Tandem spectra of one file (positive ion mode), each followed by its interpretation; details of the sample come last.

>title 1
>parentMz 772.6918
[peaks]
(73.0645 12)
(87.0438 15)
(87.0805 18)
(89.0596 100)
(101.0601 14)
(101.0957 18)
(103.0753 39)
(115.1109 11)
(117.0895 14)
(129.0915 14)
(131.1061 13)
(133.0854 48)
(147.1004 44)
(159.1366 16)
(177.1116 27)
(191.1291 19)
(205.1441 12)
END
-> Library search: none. Formula: undetermined. Low-mass fragments fit 89.0596 C4H9O2+, 87.0438 C4H7O2+. Often a marker: 89.0596 (polyethylene glycol unit); isomers are possible. The spectrum may be mixed. It comes off at 5.1 min. CE 20.

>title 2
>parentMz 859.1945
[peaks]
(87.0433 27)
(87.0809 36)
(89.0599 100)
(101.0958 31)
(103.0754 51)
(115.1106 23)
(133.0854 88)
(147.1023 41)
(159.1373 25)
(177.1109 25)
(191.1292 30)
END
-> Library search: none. Formula: undetermined. Low-mass fragments fit 89.0599 C4H9O2+, 87.0433 C4H7O2+. Often a marker: 89.0599 (polyethylene glycol unit); isomers are possible. The spectrum may be mixed. It comes off at 5.1 min. CE 20.

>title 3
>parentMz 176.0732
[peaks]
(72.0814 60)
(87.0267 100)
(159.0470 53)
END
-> C7H14NO2S+; most likely C7H13NO2S as [M+H]+. No structure assigned. (p = 0.77). It comes off at 5.2 min. CE 20.
Peak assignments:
159.0470: C7H11O2S+
87.0267: C4H7S+
72.0814: C4H10N+

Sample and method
Sample origin: Homo sapiens
MS platform: Bruker Impact II QqTOF
Method: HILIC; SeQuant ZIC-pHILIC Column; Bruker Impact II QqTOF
Material: serum
Clinical group: compensated NAFLD-related cirrhosis
Run details: chromatography: HILIC; SeQuant ZIC-pHILIC Column
Dataset: Cirrhosis-related metabolomics study
Accession: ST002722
